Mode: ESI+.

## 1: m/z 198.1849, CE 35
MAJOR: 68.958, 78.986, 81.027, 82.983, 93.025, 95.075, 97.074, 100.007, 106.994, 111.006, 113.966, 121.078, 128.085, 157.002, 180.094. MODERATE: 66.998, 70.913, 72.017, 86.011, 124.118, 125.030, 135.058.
Ion formula probably C12H24NO+. Some main peaks are unassigned, so the spectrum may be mixed. It comes off at 58.2 min.

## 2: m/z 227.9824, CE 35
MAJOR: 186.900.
Likely inorganic or metal-containing ion. Estimated probability 0.65. It comes off at 57.4 min.

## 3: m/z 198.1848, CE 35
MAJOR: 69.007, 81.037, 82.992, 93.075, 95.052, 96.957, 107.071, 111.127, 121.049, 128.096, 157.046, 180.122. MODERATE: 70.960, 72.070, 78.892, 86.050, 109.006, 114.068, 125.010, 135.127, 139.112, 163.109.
Ion formula probably C12H24NO+. Some main peaks are unassigned, so the spectrum may be mixed. The spectrum may be mixed. It comes off at 58.6 min.

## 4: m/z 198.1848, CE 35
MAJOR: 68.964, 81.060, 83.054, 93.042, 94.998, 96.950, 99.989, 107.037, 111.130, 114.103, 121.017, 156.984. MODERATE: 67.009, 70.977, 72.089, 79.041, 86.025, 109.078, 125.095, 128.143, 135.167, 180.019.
Ion formula probably C12H24NO+. Some main peaks are unassigned, so the spectrum may be mixed. It comes off at 57.8 min.

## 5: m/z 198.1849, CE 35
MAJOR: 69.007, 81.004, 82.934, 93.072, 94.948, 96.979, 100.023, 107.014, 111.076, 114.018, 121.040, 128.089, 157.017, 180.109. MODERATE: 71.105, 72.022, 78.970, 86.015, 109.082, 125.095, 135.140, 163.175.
Ion formula probably C12H24NO+. Some main peaks are unassigned, so the spectrum may be mixed. It comes off at 56.5 min.

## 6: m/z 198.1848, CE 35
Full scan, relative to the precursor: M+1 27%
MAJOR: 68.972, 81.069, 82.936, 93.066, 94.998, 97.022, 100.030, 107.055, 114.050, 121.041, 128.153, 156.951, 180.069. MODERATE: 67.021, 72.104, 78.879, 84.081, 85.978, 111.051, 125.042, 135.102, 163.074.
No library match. Formula: undetermined. Fragments with one fitting formula: 84.081 C5H10N+, 81.069 C6H9+. It comes off at 57.7 min.

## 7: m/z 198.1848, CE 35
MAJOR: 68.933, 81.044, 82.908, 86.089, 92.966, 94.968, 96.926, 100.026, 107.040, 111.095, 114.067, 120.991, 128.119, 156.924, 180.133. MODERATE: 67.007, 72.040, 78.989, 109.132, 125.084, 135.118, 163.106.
Ion formula probably C12H24NO+. This scan alone may not settle the call. Some main peaks are unassigned, so the spectrum may be mixed. It comes off at 57.0 min.

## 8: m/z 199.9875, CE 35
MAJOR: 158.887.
Likely inorganic or metal-containing ion. Estimated probability 0.65. The spectrum may be mixed. It comes off at 55.5 min.

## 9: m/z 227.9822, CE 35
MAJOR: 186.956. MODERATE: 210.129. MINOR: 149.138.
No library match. Ranked ion formulas (unconfirmed): C6H8Cl2NO4+, score 0.10. It comes off at 55.8 min.

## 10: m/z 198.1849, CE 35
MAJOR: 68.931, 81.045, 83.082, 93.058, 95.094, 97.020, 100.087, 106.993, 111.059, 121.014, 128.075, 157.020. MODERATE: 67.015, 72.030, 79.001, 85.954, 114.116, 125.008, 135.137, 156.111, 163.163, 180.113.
Ion formula probably C12H24NO+. Some main peaks are unassigned, so the spectrum may be mixed. It comes off at 58.2 min.

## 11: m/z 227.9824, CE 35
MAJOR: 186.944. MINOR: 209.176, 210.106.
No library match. Ranked ion formulas (unconfirmed): C6H8Cl2NO4+, score 0.11. It comes off at 58.2 min.

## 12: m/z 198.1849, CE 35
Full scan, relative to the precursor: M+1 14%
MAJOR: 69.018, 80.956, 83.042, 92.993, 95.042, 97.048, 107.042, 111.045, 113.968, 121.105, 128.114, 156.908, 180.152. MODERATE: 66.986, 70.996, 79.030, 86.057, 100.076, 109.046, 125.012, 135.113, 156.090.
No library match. Formula: undetermined. Fragments with one fitting formula: 100.076 C5H10NO+. It comes off at 56.1 min.

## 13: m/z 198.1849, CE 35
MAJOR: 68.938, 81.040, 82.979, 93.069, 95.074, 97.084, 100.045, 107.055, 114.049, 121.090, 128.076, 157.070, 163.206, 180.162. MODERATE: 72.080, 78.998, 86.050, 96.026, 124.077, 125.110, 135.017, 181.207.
Ion formula probably C12H24NO+. Some main peaks are unassigned, so the spectrum may be mixed. It comes off at 55.7 min.

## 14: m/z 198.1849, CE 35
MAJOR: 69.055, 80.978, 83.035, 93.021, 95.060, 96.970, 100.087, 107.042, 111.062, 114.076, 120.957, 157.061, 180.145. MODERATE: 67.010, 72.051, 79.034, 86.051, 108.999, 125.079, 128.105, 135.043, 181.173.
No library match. Formula: undetermined. The spectrum may be mixed. It comes off at 57.4 min.

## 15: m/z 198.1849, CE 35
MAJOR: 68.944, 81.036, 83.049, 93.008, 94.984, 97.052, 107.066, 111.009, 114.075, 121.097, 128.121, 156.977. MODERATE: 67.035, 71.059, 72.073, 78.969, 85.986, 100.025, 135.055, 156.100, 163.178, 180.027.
Ion formula probably C12H24NO+. Some main peaks are unassigned, so the spectrum may be mixed. It comes off at 56.9 min.

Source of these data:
Acquired on: LTQ-FT (Thermo Fisher Scientific)
Run details: blank or medium control
Data set: LC-MS analysis of parsley
